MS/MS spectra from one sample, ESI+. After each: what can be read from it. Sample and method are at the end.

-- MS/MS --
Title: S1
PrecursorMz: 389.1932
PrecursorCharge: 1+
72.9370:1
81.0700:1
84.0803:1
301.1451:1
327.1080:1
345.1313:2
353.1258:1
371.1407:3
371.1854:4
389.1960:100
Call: Small ions: 84.0803 C5H10N+, 81.0700 C6H9+. Possible markers: 84.0803 (lysine or pipecolate immonium). No formula scored well. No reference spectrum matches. Observed at 586 s. CE 32.

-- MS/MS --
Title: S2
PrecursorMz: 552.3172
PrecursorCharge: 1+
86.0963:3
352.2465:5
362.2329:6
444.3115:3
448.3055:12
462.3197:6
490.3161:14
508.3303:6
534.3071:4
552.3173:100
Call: Losses from the precursor: H2O to 534.3071. Small ions: 86.0963 C5H12N+. Possible markers: 86.0963 (leucine or isoleucine immonium). No formula scored well. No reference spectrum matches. Observed at 582 s. CE 32.

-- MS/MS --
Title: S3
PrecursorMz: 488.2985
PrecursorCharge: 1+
165.0882:2 C8H14NaO2+
314.2102:2 C18H29NNaO2+ loss of C8H14O4
341.2094:4 C20H30NaO3+ loss of C6H13NO3
359.2194:11 C20H32NaO4+ loss of C6H11NO2
374.2297:3 C20H33NNaO4+ loss of C6H10O2
404.3152:4
426.2980:24 C25H41NNaO3+ loss of CH2O3
444.3084:27 C25H43NNaO4+ loss of CO2
470.2865:3 C26H41NNaO5+ loss of H2O
488.2985:100 precursor
Call: C26H43NNaO6+; most likely C26H43NO6 as [M+Na]+. No structure assigned. Observed at 582 s. CE 32.

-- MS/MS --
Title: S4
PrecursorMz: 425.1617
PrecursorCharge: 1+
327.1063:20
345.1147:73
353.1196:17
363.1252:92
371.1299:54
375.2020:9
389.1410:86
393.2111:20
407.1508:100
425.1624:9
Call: Losses from the precursor: H2O to 407.1508, 2 H2O to 389.1410, 3 H2O to 371.1299. No formula scored well. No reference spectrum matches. Observed at 586 s. CE 32.

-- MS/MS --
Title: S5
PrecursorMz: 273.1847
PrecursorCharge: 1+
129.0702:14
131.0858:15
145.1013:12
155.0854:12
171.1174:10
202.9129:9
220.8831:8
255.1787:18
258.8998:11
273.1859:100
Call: Small ions: 171.1174 C13H15+, 155.0854 C12H11+, 145.1013 C11H13+, 131.0858 C10H11+, 129.0702 C10H9+. No formula scored well. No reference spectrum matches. Observed at 584 s. CE 32.

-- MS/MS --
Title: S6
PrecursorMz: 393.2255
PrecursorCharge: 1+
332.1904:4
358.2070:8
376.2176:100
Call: The ion is C20H34NaO6+. A better scan would help confirm this. Some main peaks are unassigned, so the spectrum may be mixed. Observed at 584 s. CE 32.

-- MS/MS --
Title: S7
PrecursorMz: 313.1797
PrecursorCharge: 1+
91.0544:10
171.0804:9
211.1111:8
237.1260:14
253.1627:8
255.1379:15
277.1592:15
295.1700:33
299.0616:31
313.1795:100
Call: Losses from the precursor: H2O to 295.1700, 2 H2O to 277.1592. Small ions: 91.0544 C7H7+. Possible markers: 91.0544 (benzyl or tropylium). No formula scored well. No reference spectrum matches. Observed at 583 s. CE 32.

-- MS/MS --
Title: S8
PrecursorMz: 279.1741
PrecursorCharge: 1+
149.0243:10
149.0966:5 C10H13O+ loss of C10H10
181.1025:5
195.1171:6 C15H15+ loss of C5H8O
219.1191:5
221.1323:10 C17H17+ loss of C3H6O
223.1125:5 C16H15O+ loss of C4H8
235.1490:5 C18H19+ loss of C2H4O
261.1652:17
279.1754:100 precursor
Call: The ion is C20H23O+. Another ion of the same compound would help confirm this. Observed at 585 s. CE 32.

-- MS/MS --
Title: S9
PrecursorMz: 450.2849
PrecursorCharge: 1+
50.0284:3
81.0698:2 C6H9+
84.0804:2 C5H10N+
162.1284:2 C11H16N+
208.1334:5 C12H18NO2+
322.2015:2 C18H28NO4+ loss of C7H12O2
386.2643:3
404.2979:4
432.2746:13 C25H38NO5+ loss of H2O
450.2871:100 precursor
Call: Best ion formula, uncertain: C25H40NO6+. Observed at 583 s. CE 32.

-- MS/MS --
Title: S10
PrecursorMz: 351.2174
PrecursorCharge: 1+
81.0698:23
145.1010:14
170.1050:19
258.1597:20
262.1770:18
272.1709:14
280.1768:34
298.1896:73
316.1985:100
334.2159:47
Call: The ion is C20H31O5+. A better scan would help confirm this. Some main peaks are unassigned, so the spectrum may be mixed. Observed at 582 s. CE 32.

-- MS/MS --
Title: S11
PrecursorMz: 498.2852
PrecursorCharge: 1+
107.0492:2 C7H7O+
121.0652:2 C8H9O+
123.0440:2 C7H7O2+
248.1651:1 C15H22NO2+
290.1740:2
334.2395:2
382.2032:3
452.2795:10 C28H38NO4+ loss of CH2O2
480.2768:3
498.2853:100 precursor
Call: C29H40NO6+; most likely C29H39NO6 as [M+H]+. No structure assigned. Observed at 583 s. CE 32.

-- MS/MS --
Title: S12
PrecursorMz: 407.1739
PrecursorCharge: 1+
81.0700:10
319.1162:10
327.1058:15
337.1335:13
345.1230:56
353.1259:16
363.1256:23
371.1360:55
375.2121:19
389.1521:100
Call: Small ions: 81.0700 C6H9+. No formula scored well. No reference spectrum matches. The spectrum may be mixed. Observed at 585 s. CE 32.

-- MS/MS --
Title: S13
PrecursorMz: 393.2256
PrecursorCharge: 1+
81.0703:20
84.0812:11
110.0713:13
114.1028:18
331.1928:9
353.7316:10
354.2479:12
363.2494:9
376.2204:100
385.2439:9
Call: Small ions: 114.1028 C5H12N3+, 110.0713 C5H8N3+, 84.0812 C5H10N+, 81.0703 C6H9+. No formula scored well. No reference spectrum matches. Observed at 580 s. CE 32.

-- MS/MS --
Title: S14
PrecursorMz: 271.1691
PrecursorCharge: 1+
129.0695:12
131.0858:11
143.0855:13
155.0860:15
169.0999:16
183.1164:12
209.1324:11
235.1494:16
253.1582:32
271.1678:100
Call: Losses from the precursor: H2O to 253.1582. Small ions: 155.0860 C12H11+, 143.0855 C11H11+, 131.0858 C10H11+, 129.0695 C10H9+. No formula scored well. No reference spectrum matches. Observed at 582 s. CE 32.

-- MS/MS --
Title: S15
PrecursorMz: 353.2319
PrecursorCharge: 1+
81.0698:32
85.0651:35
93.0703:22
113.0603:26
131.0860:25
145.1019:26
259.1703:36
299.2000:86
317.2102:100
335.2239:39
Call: Losses from the precursor: 2 H2O to 317.2102, 3 H2O to 299.2000. Small ions: 131.0860 C10H11+, 113.0603 C6H9O2+, 93.0703 C7H9+, 85.0651 C5H9O+, 81.0698 C6H9+. No formula scored well. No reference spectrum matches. Observed at 580 s. CE 32.

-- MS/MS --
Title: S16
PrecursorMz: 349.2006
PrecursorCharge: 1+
169.1014:17 C13H13+ loss of C7H16O5
185.0952:17
187.1122:19 C13H15O+ loss of C7H14O4
259.1526:18
261.1807:19
271.1702:25 C18H23O2+ loss of C2H6O3
277.1585:38 C20H21O+ loss of H8O4
295.1691:47 C20H23O2+ loss of 3 H2O
313.1795:100 C20H25O3+ loss of 2 H2O
331.1887:72
Call: C20H29O5+; most likely C20H28O5 as [M+H]+. No structure assigned. Observed at 581 s. CE 32.

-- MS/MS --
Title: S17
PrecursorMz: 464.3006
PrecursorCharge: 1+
81.0700:3 C6H9+
165.0790:2 C9H11NO2+•
176.1434:3 C12H18N+
208.1327:2 C12H18NO2+
222.1490:8 C13H20NO2+
302.2132:2
348.2168:9 C20H30NO4+ loss of C6H12O2
418.2949:7 C25H40NO4+ loss of CH2O2
446.2975:3
464.3020:100 precursor
Call: C26H42NO6+; most likely C26H41NO6 as [M+H]+. No structure assigned. Observed at 581 s. CE 32.

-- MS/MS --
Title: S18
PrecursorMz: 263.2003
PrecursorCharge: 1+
81.0700:67 C6H9+ loss of C11H18O2
93.0701:53 C7H9+ loss of C10H18O2
95.0857:76 C7H11+ loss of C10H16O2
107.0856:53 C8H11+ loss of C9H16O2
121.1014:100 C9H13+ loss of C8H14O2
135.1169:71 C10H15+ loss of C7H12O2
207.1150:76
221.1310:94
227.1799:57 C17H23+ loss of 2 H2O
245.1907:49 C17H25O+ loss of H2O
Call: Best ion formula, uncertain: C17H27O2+. Observed at 585 s. CE 32.

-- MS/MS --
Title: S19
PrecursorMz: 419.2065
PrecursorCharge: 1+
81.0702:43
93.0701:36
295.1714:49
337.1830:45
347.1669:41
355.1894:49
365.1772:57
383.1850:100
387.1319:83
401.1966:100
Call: Losses from the precursor: H2O to 401.1966, 2 H2O to 383.1850. Small ions: 93.0701 C7H9+, 81.0702 C6H9+. No formula scored well. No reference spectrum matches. Observed at 582 s. CE 32.

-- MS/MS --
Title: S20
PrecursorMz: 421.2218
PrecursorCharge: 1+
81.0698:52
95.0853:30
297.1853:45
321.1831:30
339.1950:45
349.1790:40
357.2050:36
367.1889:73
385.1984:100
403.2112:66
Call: Losses from the precursor: H2O to 403.2112, CH2O2 + H2O to 357.2050. Small ions: 95.0853 C7H11+, 81.0698 C6H9+. No formula scored well. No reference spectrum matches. Observed at 580 s. CE 32.

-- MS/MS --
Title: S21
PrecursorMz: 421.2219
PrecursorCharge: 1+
95.0856:37 C7H11+
277.1045:36
297.1860:45 C20H25O2+ loss of C3H8O5
321.1842:44 C22H25O2+ loss of CH8O5
339.1934:56
349.1800:40 C23H25O3+ loss of H8O4
357.2076:34 C22H29O4+ loss of CH2O2 + H2O
367.1914:77 C23H27O4+ loss of 3 H2O
385.1993:100
403.2125:80 C23H31O6+ loss of H2O
Call: Best ion formula, uncertain: C23H33O7+. Observed at 584 s. CE 32.
Chance of each structure for C23H32O7 [M+H]+: 4% Strophadogenin, CC12CCC3C(CCC4(O)CC(O)CCC34C=O)C1(O)CC(O)C2C1=CC(=O)OC1; 3% CC12CCC3C(CCC4(O)CC(O)CCC34C(=O)O)C1(O)CCC2C1=CC(=O)OC1; 3% CC12C(O)CC3C(CCC4(O)CC(O)CCC34C=O)C1(O)CCC2C1=CC(=O)OC1; 90% none of these

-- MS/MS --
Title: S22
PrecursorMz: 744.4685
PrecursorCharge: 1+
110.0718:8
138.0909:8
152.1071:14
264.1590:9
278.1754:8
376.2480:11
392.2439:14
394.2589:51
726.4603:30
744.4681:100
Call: Losses from the precursor: H2O to 726.4603. Small ions: 152.1071 C9H14NO+, 110.0718 C5H8N3+. Possible markers: 110.0718 (histidine immonium). Tentative formulas, best first: C43H62N5O6+ (100% of fragment height). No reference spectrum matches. Observed at 581 s. CE 32.

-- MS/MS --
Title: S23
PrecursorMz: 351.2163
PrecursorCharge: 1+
81.0702:30 C6H9+
95.0857:25 C7H11+
131.0854:22 C10H11+
145.1016:22 C11H13+
169.1025:22
257.1536:30 C17H21O2+ loss of C3H10O3
279.1749:25 C20H23O+ loss of H8O4
297.1848:79 C20H25O2+ loss of 3 H2O
315.1951:100 C20H27O3+ loss of 2 H2O
333.2088:51
Call: C20H31O5+; most likely C20H30O5 as [M+H]+. No structure assigned. Observed at 586 s. CE 32.

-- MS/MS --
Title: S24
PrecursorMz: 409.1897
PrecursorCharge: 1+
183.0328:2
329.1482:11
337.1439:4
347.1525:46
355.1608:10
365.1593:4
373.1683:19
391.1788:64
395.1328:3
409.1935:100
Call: Reads as metal adduct ion. Observed at 583 s. CE 32.

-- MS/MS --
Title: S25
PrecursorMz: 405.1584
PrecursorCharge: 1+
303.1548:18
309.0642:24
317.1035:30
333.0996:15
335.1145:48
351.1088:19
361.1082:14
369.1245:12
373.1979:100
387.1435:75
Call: No formula scored well. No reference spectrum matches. The spectrum may be mixed. Observed at 579 s. CE 32.

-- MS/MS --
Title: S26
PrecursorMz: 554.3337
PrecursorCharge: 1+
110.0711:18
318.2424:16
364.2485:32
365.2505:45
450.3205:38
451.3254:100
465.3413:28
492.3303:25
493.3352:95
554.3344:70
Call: Small ions: 110.0711 C5H8N3+. Possible markers: 110.0711 (histidine immonium). No formula scored well. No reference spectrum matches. Observed at 584 s. CE 32.

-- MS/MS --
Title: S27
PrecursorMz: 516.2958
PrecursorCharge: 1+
81.0703:4 C6H9+
120.0812:3 C8H10N+
123.0442:4 C7H7O2+
382.2010:4 C23H28NO4+ loss of C6H14O3
452.2731:3
470.2916:5 C28H40NO5+ loss of CH2O2
480.2778:6
498.2855:18 C29H40NO6+ loss of H2O
506.7927:3
516.2957:100 precursor
Call: C29H42NO7+; most likely C29H41NO7 as [M+H]+. No structure assigned. Observed at 582 s. CE 32.

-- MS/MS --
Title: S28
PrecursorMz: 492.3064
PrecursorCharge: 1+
84.0810:7 C5H10N+
110.0715:64 C5H8N3+
112.1121:4 C7H14N+
156.0770:100 C6H10N3O2+
173.1326:6 C13H17+
201.1262:5
219.1384:13 C14H19O2+
372.1612:4
446.3034:3
492.3079:92 precursor
Call: C26H42N3O6+; most likely C26H41N3O6 as [M+H]+. No structure assigned. Observed at 581 s. CE 32.
Chance of each structure for C26H41N3O6 [M+H]+: 17% CCCCCC(O)C=CC1C(O)CC(=O)C1CCCCCCC(=O)NC(Cc1cnc[nH]1)C(=O)O (in silico); 83% none of these

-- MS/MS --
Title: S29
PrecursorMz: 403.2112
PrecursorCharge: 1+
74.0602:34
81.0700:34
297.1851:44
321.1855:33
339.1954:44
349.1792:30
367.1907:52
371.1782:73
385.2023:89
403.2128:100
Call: Losses from the precursor: 2 H2O to 367.1907, 3 H2O to 349.1792, CH2O2 + H2O to 339.1954. Small ions: 81.0700 C6H9+, 74.0602 C3H8NO+. No formula scored well. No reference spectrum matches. The spectrum may be mixed. Observed at 580 s. CE 32.

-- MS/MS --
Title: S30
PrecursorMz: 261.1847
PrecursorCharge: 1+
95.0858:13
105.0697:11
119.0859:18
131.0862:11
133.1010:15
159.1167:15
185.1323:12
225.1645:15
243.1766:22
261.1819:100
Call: Losses from the precursor: 2 H2O to 225.1645. Small ions: 159.1167 C12H15+, 133.1010 C10H13+, 131.0862 C10H11+, 119.0859 C9H11+, 105.0697 C8H9+, 95.0858 C7H11+. No formula scored well. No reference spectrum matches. Observed at 580 s. CE 32.

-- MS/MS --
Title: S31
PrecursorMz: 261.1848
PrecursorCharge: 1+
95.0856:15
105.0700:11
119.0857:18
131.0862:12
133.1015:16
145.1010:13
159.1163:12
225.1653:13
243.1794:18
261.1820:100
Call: Small ions: 145.1010 C11H13+, 133.1015 C10H13+, 131.0862 C10H11+, 119.0857 C9H11+, 105.0700 C8H9+, 95.0856 C7H11+. No formula scored well. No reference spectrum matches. Observed at 585 s. CE 32.

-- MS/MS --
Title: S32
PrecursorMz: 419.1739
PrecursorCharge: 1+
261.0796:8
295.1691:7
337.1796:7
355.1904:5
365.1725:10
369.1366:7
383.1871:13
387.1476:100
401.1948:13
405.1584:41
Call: Losses from the precursor: CH4O to 387.1476. No formula scored well. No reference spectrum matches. The spectrum may be mixed. Observed at 579 s. CE 32.

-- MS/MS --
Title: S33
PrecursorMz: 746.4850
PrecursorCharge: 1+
81.0701:9 C6H9+
84.0448:9 C4H6NO+
86.0964:20 C5H12N+
110.0720:20
266.1747:13 C15H24NO3+
378.2657:11 C22H36NO4+
394.2627:10
396.2731:42
728.4734:49 C42H66NO9+ loss of H2O
746.4819:100 precursor
Call: The ion is C42H68NO10+. A better scan would help confirm this. Observed at 585 s. CE 32.

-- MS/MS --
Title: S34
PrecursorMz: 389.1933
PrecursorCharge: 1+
301.1417:1 C16H22NaO4+ loss of C4H8O2
345.1363:1
371.1820:6 C20H28NaO5+ loss of H2O
389.1935:100 precursor
Call: C20H30NaO6+; most likely C20H30O6 as [M+Na]+. No structure assigned. Observed at 582 s. CE 32.

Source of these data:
Sample origin: Homo sapiens
MS platform: Thermo Q Exactive HF-X Orbitrap
Birth outcome: Not-live birth
Material: seminal plasma
Clinical group: low semen quality
Sample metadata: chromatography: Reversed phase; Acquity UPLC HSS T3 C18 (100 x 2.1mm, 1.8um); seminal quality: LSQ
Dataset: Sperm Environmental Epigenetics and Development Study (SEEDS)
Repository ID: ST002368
